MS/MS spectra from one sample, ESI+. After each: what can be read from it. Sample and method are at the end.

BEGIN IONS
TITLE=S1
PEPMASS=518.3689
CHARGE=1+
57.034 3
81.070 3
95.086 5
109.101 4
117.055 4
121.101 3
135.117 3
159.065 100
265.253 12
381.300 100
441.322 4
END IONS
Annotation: [M+NH4]+ of C27H48O8; a weak lead is 2,3-diacetyloxypropyl 9-acetyloxyoctadecanoate, CCCCCCCCCC(CCCCCCCC(=O)OCC(COC(C)=O)OC(C)=O)OC(C)=O or something close to it. Retention time: 1561 s.
Ranked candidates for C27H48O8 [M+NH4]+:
2,3-diacetyloxypropyl 12-acetyloxyoctadecanoate, CCCCCCC(CCCCCCCCCCC(=O)OCC(COC(C)=O)OC(C)=O)OC(C)=O, p=30%
1,3-diacetyloxypropan-2-yl 12-acetyloxyoctadecanoate, CCCCCCC(CCCCCCCCCCC(=O)OC(COC(C)=O)COC(C)=O)OC(C)=O, p=7%
CCCCCCCC(CCCCCCCCCC(=O)OCC(COC(C)=O)OC(C)=O)OC(C)=O, p=6%
2,3-diacetyloxypropyl 9-acetyloxyoctadecanoate, CCCCCCCCCC(CCCCCCCC(=O)OCC(COC(C)=O)OC(C)=O)OC(C)=O, p=4%
1,3-diacetyloxypropan-2-yl 10-acetyloxyoctadecanoate, CCCCCCCCC(CCCCCCCCC(=O)OC(COC(C)=O)COC(C)=O)OC(C)=O, p=3%
something else, p=50%
Peaks:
95.086 = C7H11+
159.065 = C7H11O4+
265.253 = C18H33O+
381.300 = C23H41O4+
441.322 = C25H45O6+

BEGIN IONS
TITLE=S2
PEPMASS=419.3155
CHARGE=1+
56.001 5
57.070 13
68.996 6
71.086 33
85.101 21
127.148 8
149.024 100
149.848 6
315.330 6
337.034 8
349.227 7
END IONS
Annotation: Ranked ion formulas (unconfirmed): C26H43O4+ (64% of fragment height). Assuming C26H43O4+: fragment formulas: 149.024 C8H5O3+, 127.148 C9H19+, 85.101 C6H13+, 71.086 C5H11+, 68.996 C3HO2+, 57.070 C4H9+. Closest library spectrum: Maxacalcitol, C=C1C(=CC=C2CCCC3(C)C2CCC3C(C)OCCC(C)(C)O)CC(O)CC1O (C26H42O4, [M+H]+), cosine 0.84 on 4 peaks; too weak to name it. Retention time: 1561 s.

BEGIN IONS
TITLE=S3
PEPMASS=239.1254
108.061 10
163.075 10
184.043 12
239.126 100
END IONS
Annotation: The ion is C11H20NaO4+. Another ion of the same compound would help confirm this. Retention time: 1541 s.

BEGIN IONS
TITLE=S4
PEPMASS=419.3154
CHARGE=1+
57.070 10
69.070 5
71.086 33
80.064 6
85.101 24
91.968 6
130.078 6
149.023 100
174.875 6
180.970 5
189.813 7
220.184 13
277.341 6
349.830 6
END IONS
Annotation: Ranked ion formulas (unconfirmed): C26H43O4+ (58% of fragment height). Assuming C26H43O4+: fragments: 149.023 C8H5O3+, 85.101 C6H13+, 71.086 C5H11+, 69.070 C5H9+, 57.070 C4H9+. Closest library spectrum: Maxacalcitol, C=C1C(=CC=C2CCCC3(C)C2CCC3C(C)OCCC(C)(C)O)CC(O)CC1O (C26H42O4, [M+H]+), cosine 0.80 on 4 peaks; too weak to name it. Retention time: 1540 s.

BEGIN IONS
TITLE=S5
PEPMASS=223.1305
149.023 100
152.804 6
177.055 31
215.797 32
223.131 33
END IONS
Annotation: The ion is C11H20NaO3+. Another ion of the same compound would help confirm this. Some main peaks are unassigned, so the spectrum may be mixed. Retention time: 1548 s.

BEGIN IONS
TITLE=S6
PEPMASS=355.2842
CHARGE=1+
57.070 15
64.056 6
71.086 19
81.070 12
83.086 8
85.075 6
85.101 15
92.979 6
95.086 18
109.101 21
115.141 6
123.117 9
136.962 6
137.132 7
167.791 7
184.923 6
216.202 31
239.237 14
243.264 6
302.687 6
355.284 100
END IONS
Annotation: Best ion formula, uncertain: C21H39O4+. Retention time: 1560 s.
Peaks:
57.070 = C4H9+
71.086 = C5H11+
81.070 = C6H9+
83.086 = C6H11+
85.101 = C6H13+
95.086 = C7H11+
109.101 = C8H13+
123.117 = C9H15+
137.132 = C10H17+
239.237 = C16H31O+
355.284 = C21H39O4+ (precursor)

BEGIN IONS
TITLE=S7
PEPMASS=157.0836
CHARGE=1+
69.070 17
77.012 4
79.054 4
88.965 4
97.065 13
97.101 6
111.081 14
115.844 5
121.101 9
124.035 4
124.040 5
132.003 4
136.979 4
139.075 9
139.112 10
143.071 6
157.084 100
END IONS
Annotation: Best ion formula, uncertain: C6H14NaO3+. This spectrum alone may not be enough to confirm it. Retention time: 1557 s.

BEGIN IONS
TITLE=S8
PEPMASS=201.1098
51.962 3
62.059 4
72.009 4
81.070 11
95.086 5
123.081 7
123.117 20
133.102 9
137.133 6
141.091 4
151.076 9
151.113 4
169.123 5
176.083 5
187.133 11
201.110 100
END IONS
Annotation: Best ion formula, uncertain: C8H18NaO4+. This spectrum alone may not be enough to confirm it. Retention time: 1557 s.

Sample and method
Source given for the study: environmental samples
Preparation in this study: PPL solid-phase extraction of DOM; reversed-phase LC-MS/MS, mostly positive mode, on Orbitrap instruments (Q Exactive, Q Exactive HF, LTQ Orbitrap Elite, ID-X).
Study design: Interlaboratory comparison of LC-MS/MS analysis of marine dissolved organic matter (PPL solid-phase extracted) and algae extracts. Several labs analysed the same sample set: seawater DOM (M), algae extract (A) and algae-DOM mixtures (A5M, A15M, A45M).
Extract: PPL solid-phase extraction
Material: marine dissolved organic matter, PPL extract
Method: laboratory 24
Title: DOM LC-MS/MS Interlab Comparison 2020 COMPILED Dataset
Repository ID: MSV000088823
